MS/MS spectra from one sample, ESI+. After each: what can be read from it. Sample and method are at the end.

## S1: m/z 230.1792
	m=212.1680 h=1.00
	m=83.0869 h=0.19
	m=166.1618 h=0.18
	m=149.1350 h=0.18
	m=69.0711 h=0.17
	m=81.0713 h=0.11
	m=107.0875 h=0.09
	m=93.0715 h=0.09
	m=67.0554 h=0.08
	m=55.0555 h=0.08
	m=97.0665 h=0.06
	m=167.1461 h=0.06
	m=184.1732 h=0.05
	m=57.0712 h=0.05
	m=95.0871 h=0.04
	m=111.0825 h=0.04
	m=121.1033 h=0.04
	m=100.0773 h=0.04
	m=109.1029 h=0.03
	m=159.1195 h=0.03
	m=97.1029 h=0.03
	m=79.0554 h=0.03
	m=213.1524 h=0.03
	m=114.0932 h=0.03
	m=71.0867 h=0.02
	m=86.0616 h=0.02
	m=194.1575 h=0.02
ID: Losses from the precursor: H2O to 212.1680, CH2O2 + H2O to 166.1618. Elutes at 5.2 min.

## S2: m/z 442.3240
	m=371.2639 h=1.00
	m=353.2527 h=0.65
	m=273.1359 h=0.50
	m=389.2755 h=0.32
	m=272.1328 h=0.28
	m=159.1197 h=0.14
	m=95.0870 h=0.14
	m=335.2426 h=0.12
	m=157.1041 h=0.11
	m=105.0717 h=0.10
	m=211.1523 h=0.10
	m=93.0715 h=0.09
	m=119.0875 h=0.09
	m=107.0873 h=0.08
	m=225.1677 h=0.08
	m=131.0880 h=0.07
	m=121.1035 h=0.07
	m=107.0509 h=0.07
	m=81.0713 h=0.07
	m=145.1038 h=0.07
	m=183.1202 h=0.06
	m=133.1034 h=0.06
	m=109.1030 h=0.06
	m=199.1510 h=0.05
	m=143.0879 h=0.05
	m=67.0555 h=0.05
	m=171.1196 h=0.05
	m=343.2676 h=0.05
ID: Low-mass fragments fit 95.0870 C7H11+, 81.0713 C6H9+, 67.0555 C5H7+. Elutes at 5.2 min.

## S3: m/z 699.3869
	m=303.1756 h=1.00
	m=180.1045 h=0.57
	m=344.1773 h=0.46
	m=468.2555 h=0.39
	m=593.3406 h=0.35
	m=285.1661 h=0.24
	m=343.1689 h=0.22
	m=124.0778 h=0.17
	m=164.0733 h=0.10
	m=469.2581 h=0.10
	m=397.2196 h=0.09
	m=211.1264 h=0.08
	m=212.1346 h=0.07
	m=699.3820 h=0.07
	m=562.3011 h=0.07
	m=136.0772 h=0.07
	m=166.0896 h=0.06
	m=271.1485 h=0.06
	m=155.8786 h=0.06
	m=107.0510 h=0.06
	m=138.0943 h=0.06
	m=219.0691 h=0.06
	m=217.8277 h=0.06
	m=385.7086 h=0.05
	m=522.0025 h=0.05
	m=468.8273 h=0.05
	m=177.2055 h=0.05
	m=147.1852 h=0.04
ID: Tentative formulas, best first: C42H50F3N4O2+, score 0.37. Elutes at 5.2 min.

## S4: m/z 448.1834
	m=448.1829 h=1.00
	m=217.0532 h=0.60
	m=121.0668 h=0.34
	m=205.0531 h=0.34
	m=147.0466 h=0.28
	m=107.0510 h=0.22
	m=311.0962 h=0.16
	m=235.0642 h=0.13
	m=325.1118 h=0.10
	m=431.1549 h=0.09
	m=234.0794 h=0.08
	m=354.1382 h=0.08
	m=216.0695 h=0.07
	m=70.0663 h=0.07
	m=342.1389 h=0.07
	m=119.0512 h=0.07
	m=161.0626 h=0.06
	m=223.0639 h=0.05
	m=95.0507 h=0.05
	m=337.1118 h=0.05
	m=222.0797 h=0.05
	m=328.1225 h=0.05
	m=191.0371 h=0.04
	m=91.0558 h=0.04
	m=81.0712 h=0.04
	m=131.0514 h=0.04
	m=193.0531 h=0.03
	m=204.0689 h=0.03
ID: Losses from the precursor: NH3 to 431.1549. Low-mass fragments fit 81.0712 C6H9+, 70.0663 C4H8N+. Elutes at 5.2 min.

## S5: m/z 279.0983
	m=279.0980 h=1.00 C13H15N2O5+ precursor
	m=149.0259 h=0.55
	m=219.0604 h=0.49
	m=201.0495 h=0.34 C7H9N2O5+ (loss of C6H6)
	m=173.0545 h=0.06 C6H9N2O4+
	m=165.0574 h=0.05
	m=57.0711 h=0.03 C4H9+
	m=261.1158 h=0.03
	m=183.0389 h=0.02
	m=121.0303 h=0.02
	m=141.0130 h=0.02
	m=123.0833 h=0.01
	m=224.7433 h=0.01
	m=55.9158 h=0.01
ID: Ion formula probably C13H15N2O5+. The call may need more than this one scan. Estimated probability 0.67. Elutes at 5.1 min.

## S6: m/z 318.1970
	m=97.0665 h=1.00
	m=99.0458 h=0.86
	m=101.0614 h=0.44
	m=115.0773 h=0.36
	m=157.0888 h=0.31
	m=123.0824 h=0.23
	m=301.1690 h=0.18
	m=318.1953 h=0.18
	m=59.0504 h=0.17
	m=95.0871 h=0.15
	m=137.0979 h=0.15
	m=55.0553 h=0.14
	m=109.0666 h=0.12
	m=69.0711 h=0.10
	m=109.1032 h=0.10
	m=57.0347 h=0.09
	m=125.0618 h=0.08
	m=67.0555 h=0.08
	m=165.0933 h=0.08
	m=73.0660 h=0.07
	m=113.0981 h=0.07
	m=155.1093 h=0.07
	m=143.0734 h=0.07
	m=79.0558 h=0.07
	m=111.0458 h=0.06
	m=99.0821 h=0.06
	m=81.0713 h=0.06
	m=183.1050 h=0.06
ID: Losses from the precursor: NH3 to 301.1690. Low-mass fragments fit 81.0713 C6H9+, 73.0660 C4H9O+, 69.0711 C5H9+, 67.0555 C5H7+, 59.0504 C3H7O+, 57.0347 C3H5O+, 55.0553 C4H7+. Elutes at 5.2 min.

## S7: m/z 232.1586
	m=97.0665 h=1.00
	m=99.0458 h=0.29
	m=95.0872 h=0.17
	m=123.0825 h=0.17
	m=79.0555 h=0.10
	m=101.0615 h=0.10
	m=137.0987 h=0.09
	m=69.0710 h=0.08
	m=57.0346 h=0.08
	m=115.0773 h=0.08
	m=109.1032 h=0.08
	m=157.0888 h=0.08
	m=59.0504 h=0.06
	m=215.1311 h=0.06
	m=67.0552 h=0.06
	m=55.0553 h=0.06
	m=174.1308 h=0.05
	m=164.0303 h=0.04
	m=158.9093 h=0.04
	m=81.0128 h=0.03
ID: Low-mass fragments fit 69.0710 C5H9+, 67.0552 C5H7+, 55.0553 C4H7+. Elutes at 5.1 min.

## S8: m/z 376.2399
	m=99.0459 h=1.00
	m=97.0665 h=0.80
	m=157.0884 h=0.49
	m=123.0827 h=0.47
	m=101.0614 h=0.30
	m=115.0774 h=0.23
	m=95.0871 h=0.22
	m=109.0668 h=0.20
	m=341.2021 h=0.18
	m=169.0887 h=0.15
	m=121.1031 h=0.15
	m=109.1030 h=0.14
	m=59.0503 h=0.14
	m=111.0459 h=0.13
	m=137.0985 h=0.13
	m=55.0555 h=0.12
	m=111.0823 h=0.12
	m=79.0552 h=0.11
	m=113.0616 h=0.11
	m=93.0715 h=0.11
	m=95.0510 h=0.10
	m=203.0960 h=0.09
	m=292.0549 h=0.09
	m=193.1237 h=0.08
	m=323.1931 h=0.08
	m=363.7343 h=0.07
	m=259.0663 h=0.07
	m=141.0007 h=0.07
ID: Losses from the precursor: H2O + NH3 to 341.2021. Low-mass fragments fit 79.0552 C6H7+, 59.0503 C3H7O+, 55.0555 C4H7+. Elutes at 5.1 min.

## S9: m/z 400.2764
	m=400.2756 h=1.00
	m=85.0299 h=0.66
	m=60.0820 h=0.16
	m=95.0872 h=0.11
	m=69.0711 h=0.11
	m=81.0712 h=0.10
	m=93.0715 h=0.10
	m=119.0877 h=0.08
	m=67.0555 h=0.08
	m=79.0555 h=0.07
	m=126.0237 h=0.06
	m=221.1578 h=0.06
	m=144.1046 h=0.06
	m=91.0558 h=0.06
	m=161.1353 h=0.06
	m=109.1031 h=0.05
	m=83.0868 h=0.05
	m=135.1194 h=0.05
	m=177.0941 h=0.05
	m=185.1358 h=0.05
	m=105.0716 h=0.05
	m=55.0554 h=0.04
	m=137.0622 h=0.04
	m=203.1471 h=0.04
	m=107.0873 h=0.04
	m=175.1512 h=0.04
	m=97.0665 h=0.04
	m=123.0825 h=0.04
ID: Low-mass fragments fit 85.0299 C4H5O2+, 83.0868 C6H11+, 81.0712 C6H9+, 79.0555 C6H7+, 69.0711 C5H9+, 67.0555 C5H7+, 60.0820 C3H10N+, 55.0554 C4H7+. Commonly read as 85.0299 (the acylcarnitine marker), though other structures fit. Elutes at 5.2 min.

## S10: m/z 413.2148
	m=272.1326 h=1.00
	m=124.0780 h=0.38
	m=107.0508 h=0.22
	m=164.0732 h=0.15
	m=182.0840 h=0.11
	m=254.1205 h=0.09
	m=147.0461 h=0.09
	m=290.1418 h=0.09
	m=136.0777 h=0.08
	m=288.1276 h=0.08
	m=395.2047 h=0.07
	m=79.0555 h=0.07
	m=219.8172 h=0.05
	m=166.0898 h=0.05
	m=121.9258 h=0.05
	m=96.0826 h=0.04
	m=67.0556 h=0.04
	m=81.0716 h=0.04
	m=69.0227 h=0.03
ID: Ion formula probably C19H34NaO8+. Another ion of the same compound would help confirm this. Some main peaks are unassigned, so the spectrum may be mixed. Elutes at 5.1 min.

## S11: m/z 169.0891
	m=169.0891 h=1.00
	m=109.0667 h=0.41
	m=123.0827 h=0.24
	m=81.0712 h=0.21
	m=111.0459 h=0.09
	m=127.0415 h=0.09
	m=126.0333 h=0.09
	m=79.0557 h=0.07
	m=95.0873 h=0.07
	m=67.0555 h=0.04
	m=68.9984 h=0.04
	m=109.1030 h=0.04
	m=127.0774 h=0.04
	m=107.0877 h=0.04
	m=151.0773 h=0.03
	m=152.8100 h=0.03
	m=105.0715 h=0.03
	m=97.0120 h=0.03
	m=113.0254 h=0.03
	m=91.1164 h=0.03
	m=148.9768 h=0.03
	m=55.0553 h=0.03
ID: Losses from the precursor: C3H6 to 127.0415, CH2O2 to 123.0827, C2H4O2 to 109.0667, C2H2O3 to 95.0873. Low-mass fragments fit 81.0712 C6H9+, 79.0557 C6H7+, 67.0555 C5H7+. Elutes at 5.1 min.

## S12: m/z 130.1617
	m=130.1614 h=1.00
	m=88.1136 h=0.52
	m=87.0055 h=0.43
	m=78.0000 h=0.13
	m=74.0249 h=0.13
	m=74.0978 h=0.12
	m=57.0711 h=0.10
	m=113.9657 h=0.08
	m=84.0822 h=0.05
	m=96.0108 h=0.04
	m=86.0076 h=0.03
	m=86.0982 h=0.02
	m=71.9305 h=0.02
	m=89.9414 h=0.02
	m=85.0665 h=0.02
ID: Losses from the precursor: C3H6 to 88.1136. Low-mass fragments fit 74.0978 C4H12N+, 57.0711 C4H9+. Elutes at 5.1 min.

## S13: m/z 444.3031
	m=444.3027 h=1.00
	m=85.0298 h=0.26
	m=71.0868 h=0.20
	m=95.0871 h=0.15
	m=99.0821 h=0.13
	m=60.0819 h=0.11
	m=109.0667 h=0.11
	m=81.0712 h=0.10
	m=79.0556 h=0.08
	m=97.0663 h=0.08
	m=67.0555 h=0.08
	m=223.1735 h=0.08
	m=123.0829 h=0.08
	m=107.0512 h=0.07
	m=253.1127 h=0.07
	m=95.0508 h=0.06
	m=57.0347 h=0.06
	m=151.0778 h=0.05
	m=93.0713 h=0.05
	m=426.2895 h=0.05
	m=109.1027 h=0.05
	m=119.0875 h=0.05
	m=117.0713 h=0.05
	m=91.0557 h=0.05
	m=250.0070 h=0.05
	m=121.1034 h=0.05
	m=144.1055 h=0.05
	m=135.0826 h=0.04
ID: Losses from the precursor: H2O to 426.2895. Low-mass fragments fit 93.0713 C7H9+, 85.0298 C4H5O2+, 81.0712 C6H9+, 79.0556 C6H7+, 71.0868 C5H11+, 67.0555 C5H7+, 60.0819 C3H10N+, 57.0347 C3H5O+. Commonly read as 85.0298 (the acylcarnitine marker), though other structures fit. Elutes at 5.1 min.

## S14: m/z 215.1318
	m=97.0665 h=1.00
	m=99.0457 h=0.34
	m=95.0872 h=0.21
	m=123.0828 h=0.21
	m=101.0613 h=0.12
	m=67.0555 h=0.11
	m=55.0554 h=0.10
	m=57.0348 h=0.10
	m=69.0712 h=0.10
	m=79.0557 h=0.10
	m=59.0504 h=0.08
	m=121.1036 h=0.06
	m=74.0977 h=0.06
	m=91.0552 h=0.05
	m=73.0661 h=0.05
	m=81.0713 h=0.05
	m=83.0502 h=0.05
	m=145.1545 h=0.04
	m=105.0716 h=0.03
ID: Low-mass fragments fit 79.0557 C6H7+, 74.0977 C4H12N+, 69.0712 C5H9+, 67.0555 C5H7+, 55.0554 C4H7+. Elutes at 5.1 min.

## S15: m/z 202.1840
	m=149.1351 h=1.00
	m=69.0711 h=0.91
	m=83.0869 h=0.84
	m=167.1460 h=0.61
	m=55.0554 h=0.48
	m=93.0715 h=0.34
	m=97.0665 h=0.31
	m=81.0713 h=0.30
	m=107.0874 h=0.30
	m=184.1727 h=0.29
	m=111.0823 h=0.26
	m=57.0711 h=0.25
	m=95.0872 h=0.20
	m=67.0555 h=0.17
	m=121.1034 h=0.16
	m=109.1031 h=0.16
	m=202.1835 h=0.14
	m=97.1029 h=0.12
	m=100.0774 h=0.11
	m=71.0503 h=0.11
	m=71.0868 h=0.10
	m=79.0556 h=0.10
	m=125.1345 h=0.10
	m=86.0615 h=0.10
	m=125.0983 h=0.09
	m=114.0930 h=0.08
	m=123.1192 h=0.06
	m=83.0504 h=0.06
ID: Losses from the precursor: H2O to 184.1727, H2O + NH3 to 167.1460. Elutes at 5.0 min.

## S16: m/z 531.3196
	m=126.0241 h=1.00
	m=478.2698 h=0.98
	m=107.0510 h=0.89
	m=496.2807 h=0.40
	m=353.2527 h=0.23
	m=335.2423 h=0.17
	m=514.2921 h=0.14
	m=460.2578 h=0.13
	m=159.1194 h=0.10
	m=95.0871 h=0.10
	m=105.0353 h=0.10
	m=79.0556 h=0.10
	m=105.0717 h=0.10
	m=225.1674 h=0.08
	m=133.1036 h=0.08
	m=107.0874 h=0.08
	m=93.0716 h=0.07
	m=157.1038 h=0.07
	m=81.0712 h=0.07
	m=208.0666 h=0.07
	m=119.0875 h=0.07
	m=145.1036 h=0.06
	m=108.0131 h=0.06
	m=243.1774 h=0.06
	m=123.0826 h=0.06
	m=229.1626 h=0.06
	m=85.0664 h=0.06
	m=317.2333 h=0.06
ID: Losses from the precursor: NH3 to 514.2921, H2O + NH3 to 496.2807. Low-mass fragments fit 81.0712 C6H9+, 79.0556 C6H7+. Elutes at 5.2 min.

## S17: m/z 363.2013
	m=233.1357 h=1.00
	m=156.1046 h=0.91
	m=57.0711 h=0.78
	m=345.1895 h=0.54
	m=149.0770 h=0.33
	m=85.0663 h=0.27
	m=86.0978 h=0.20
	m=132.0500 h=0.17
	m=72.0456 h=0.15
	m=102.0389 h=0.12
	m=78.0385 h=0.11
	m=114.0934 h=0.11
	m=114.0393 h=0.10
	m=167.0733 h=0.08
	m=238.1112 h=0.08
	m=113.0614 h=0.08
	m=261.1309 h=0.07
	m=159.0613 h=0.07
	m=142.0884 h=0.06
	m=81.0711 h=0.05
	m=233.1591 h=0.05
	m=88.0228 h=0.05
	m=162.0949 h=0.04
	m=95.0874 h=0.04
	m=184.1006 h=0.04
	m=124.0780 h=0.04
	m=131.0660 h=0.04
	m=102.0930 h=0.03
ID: Losses from the precursor: H2O to 345.1895. Low-mass fragments fit 86.0978 C5H12N+, 81.0711 C6H9+, 72.0456 C3H6NO+, 57.0711 C4H9+. Commonly read as 86.0978 (leucine or isoleucine immonium), though other structures fit. Elutes at 5.2 min.

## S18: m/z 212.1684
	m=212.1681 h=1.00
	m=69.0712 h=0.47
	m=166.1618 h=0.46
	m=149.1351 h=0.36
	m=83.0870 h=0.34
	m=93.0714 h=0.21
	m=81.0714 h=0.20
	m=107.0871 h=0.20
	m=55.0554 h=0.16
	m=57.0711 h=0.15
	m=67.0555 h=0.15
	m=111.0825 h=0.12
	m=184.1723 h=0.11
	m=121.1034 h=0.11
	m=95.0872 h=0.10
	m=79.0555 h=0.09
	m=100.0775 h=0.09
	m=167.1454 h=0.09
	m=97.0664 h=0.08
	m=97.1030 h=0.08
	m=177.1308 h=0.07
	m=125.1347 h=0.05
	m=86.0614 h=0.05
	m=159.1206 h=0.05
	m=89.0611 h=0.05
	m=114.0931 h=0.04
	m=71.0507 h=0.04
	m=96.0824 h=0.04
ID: Losses from the precursor: CO to 184.1723, H2O + NH3 to 177.1308, CH3NO to 167.1454, CH2O2 to 166.1618. Elutes at 5.2 min.

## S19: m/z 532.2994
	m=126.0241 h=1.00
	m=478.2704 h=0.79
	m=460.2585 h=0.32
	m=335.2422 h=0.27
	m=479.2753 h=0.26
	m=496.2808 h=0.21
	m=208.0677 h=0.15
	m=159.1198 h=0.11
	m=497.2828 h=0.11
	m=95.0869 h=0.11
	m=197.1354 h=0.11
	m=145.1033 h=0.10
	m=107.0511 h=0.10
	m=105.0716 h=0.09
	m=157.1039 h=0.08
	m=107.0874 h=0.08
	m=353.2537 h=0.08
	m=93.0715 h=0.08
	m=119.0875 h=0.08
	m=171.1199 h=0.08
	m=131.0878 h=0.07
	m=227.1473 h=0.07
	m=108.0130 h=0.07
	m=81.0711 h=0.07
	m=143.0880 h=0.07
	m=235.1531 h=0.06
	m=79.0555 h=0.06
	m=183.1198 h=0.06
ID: Ion formula probably C26H46NO8S+. Another ion of the same compound would help confirm this. Elutes at 5.2 min.

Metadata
Sample origin: Mus musculus
MS platform: Q Exactive
Dataset: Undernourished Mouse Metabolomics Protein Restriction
